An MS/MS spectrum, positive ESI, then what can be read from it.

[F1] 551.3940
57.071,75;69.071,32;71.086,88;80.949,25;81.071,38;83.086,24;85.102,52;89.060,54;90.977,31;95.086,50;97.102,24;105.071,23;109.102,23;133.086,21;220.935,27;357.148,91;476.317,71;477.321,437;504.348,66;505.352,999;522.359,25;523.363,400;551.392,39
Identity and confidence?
Tentative composition C30H56NaO7+. The call may need more than this one scan. Estimated probability 0.51. RT = 5.8 min Collision energy 27.5.

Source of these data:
Source: Homo sapiens
Acquired on: Thermo Q Exactive Orbitrap
This injection: material: adipose tissue; extract: hexane phase (neutral lipids); clinical group: healthy; extraction phase: HEX; chromatography: Reversed phase; Thermo Accucore C18 (150 x 2.1mm,2.6um); sample source: Gluteal WAT
Data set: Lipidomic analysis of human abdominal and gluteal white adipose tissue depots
